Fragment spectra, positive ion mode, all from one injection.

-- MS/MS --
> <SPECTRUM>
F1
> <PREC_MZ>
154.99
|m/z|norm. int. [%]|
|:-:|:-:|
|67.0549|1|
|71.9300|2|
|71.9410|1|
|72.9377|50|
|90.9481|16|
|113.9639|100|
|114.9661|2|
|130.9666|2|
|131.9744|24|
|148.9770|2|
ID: Reads as inorganic or metal-containing ion. Retention time: 257 s.

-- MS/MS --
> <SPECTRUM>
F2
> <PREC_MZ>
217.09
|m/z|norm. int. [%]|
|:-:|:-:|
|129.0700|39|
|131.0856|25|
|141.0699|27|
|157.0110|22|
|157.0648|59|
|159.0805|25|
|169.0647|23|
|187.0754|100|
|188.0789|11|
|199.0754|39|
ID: No formula scored well. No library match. Retention time: 268 s.

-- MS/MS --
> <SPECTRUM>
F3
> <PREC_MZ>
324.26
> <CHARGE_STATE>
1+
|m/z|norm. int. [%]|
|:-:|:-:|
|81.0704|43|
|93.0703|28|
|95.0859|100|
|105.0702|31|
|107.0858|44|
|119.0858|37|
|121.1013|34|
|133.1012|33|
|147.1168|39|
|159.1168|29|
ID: Small ions: 119.0858 C9H11+, 107.0858 C8H11+, 105.0702 C8H9+, 95.0859 C7H11+, 93.0703 C7H9+, 81.0704 C6H9+. No formula scored well. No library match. Retention time: 258 s.

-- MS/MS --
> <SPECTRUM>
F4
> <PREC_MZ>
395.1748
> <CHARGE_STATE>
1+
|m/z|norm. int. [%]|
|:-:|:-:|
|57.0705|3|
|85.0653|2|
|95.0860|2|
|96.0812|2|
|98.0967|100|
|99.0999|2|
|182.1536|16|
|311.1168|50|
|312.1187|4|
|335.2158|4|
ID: Small ions: 98.0967 C6H12N+. No formula scored well. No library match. Retention time: 251 s.

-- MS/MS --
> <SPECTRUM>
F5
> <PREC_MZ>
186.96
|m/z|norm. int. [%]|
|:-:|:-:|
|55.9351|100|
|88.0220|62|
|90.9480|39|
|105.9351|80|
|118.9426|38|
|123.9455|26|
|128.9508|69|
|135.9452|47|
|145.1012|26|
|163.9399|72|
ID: Reads as inorganic or metal-containing ion. Retention time: 252 s.

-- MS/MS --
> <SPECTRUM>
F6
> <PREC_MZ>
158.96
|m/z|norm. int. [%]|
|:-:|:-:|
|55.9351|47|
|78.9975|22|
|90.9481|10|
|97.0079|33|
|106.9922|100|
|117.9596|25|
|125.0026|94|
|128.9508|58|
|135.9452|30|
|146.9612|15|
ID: Probably not a sample metabolite as such: calcium adduct ion, CaC4H2NO2Na+. Retention time: 252 s.

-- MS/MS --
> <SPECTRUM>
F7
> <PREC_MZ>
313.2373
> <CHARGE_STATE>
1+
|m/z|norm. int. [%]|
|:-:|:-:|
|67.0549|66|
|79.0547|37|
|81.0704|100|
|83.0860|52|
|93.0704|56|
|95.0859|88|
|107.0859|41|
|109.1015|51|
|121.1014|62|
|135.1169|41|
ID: Small ions: 109.1015 C8H13+, 107.0859 C8H11+, 95.0859 C7H11+, 93.0704 C7H9+, 83.0860 C6H11+, 81.0704 C6H9+, 79.0547 C6H7+. No formula scored well. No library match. Retention time: 257 s.

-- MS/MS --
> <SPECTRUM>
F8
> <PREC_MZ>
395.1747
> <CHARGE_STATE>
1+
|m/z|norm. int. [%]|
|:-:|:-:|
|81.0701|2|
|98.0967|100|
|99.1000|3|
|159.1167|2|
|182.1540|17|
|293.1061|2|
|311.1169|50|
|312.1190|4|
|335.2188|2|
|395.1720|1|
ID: Small ions: 98.0967 C6H12N+. No formula scored well. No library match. Retention time: 263 s.

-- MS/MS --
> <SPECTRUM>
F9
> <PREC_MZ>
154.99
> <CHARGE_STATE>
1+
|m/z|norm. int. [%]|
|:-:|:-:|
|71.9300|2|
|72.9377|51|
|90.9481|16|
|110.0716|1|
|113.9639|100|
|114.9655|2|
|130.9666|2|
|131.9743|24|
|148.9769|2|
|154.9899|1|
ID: Reads as inorganic or metal-containing ion. Retention time: 247 s.

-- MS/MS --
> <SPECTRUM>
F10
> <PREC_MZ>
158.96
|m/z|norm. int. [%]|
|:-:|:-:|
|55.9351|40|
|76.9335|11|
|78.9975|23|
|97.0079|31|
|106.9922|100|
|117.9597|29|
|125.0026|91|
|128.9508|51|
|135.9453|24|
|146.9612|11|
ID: Probably not a sample metabolite as such: calcium adduct ion, CaC4H2NO2Na+. Retention time: 268 s.

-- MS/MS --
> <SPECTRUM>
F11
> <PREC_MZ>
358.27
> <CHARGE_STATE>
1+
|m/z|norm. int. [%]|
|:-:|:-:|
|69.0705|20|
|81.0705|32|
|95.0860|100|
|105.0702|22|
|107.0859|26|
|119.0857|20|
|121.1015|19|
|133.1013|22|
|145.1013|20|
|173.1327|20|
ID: Small ions: 145.1013 C11H13+, 119.0857 C9H11+, 107.0859 C8H11+, 105.0702 C8H9+, 95.0860 C7H11+, 81.0705 C6H9+. No formula scored well. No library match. Retention time: 247 s.

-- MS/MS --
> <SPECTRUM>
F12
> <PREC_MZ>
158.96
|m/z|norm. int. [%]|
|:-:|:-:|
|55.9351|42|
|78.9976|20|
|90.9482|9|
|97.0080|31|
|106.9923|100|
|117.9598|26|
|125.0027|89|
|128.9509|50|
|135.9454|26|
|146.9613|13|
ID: Probably not a sample metabolite as such: calcium adduct ion, CaC4H2NO2Na+. Retention time: 259 s.

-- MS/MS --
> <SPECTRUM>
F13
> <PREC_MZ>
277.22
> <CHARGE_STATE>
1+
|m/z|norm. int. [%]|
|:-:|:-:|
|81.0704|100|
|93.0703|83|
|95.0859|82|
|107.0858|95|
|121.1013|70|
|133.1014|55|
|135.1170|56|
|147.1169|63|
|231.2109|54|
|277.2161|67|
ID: No formula scored well. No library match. Retention time: 248 s.

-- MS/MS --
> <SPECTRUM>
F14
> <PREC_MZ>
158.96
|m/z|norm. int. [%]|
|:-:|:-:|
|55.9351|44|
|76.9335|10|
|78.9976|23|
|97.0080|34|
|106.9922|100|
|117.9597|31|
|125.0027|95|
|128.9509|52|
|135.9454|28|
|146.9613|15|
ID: Probably not a sample metabolite as such: calcium adduct ion, CaC4H2NO2Na+. Retention time: 262 s.

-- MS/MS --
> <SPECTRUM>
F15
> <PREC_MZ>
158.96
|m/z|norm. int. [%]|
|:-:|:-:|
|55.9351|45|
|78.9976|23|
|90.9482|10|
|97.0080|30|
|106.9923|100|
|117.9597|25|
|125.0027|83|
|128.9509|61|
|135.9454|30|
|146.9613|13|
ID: Probably not a sample metabolite as such: calcium adduct ion, CaC4H2NO2Na+. Retention time: 245 s.

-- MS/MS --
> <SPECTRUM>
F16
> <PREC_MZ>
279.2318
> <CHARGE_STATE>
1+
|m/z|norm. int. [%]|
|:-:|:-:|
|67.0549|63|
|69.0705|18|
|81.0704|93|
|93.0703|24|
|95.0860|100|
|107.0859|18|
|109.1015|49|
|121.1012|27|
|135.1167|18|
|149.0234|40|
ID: Small ions: 109.1015 C8H13+, 107.0859 C8H11+, 95.0860 C7H11+, 93.0703 C7H9+, 81.0704 C6H9+, 69.0705 C5H9+. No formula scored well. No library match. Retention time: 243 s.

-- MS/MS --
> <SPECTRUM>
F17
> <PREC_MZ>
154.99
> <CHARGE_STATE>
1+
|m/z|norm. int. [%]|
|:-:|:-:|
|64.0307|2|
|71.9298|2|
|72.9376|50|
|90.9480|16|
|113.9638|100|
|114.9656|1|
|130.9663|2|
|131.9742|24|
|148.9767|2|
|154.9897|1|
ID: Reads as inorganic or metal-containing ion. Retention time: 251 s.

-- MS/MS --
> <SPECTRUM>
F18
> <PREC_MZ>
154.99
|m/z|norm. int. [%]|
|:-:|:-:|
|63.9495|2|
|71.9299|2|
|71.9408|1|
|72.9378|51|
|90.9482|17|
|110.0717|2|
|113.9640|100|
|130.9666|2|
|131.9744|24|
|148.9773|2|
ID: Reads as inorganic or metal-containing ion. Retention time: 261 s.

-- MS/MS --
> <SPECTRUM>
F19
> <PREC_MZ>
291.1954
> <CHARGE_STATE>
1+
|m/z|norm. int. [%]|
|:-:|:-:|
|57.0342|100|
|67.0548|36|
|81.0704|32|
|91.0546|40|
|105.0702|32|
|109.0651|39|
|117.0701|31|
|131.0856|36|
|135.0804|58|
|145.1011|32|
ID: Small ions: 145.1011 C11H13+, 135.0804 C9H11O+, 131.0856 C10H11+, 117.0701 C9H9+, 109.0651 C7H9O+, 105.0702 C8H9+, 91.0546 C7H7+, 81.0704 C6H9+, 67.0548 C5H7+. No formula scored well. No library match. Retention time: 246 s.

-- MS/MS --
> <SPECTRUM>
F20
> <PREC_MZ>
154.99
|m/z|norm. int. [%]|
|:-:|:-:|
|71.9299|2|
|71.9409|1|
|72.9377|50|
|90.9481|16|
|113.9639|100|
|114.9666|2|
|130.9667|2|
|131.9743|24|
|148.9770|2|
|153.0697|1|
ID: Reads as inorganic or metal-containing ion. Retention time: 243 s.

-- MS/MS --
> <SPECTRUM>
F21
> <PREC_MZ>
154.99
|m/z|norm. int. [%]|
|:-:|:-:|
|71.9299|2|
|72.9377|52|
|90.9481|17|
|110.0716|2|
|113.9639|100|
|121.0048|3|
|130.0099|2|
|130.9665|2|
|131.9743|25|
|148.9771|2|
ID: Reads as inorganic or metal-containing ion. Retention time: 254 s.

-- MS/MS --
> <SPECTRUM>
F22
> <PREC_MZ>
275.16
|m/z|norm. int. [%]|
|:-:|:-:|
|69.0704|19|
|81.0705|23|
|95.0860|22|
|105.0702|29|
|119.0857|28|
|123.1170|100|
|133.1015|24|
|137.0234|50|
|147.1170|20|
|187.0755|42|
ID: Small ions: 147.1170 C11H15+, 123.1170 C9H15+, 119.0857 C9H11+, 95.0860 C7H11+, 81.0705 C6H9+, 69.0704 C5H9+. No formula scored well. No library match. Retention time: 267 s.

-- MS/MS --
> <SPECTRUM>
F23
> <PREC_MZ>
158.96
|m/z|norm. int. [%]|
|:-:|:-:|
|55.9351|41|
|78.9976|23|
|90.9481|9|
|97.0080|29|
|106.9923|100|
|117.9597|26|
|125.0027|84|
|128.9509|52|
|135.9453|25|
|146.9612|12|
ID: Probably not a sample metabolite as such: calcium adduct ion, CaC4H2NO2Na+. Retention time: 255 s.

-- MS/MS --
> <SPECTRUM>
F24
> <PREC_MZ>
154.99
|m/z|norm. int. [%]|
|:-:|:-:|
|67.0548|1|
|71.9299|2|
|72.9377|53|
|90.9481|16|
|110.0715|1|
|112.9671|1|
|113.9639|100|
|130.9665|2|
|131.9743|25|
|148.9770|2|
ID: Reads as inorganic or metal-containing ion. Retention time: 268 s.

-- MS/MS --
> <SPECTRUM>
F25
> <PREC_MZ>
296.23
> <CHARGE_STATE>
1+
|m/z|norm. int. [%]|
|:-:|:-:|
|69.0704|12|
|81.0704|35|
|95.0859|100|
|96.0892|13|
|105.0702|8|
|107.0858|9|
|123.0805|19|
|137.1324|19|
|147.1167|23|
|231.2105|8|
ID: Best ion formula, uncertain: C18H31O3+. The selected precursor is its M+1 isotope peak. Retention time: 251 s.

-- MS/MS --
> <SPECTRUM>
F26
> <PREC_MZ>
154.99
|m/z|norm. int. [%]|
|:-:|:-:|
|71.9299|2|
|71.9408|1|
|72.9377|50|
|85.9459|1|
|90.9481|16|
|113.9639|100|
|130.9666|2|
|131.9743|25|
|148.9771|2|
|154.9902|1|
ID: Reads as inorganic or metal-containing ion. Retention time: 264 s.

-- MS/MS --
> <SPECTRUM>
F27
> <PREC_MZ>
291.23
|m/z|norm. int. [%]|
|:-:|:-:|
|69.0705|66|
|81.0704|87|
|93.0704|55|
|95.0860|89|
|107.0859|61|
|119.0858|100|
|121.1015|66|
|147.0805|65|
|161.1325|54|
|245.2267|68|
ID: Small ions: 161.1325 C12H17+, 95.0860 C7H11+, 81.0704 C6H9+. No formula scored well. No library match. Retention time: 248 s.

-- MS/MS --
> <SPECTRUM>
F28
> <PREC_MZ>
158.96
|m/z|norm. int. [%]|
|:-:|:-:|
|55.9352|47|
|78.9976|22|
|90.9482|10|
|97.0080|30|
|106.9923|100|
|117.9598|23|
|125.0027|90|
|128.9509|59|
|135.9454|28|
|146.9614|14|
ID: Probably not a sample metabolite as such: calcium adduct ion, CaC4H2NO2Na+. Retention time: 248 s.

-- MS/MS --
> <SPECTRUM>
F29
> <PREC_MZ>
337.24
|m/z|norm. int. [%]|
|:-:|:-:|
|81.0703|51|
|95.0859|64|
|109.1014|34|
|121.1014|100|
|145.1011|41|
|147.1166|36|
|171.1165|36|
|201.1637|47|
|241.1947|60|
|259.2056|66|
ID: Small ions: 147.1166 C11H15+, 145.1011 C11H13+, 109.1014 C8H13+, 95.0859 C7H11+, 81.0703 C6H9+. No formula scored well. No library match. Retention time: 249 s.

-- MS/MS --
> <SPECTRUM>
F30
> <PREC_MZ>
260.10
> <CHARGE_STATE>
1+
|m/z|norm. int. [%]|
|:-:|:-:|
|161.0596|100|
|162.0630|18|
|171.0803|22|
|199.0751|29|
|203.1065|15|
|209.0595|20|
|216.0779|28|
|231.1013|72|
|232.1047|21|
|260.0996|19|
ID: [M+H]+ of C15H14O4, probably Yangonin, COc1ccc(C=Cc2cc(OC)cc(=O)o2)cc1. Likely class: Kavalactones. The selected precursor is its M+1 isotope peak. Retention time: 254 s.

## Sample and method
Source: Euphorbiaceae
Acquired on: Q-Exactive Plus
Preparation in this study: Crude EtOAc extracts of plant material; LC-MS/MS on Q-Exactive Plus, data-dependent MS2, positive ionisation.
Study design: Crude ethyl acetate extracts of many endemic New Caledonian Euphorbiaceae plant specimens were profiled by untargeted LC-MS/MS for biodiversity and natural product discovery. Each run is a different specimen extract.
Extract: ethyl acetate
Material: plant crude extract
Setting: New Caledonia
Method: Q-Exactive Plus, ddMS2, positive mode
Dataset: New Caledonian Euphorbiaceae part2
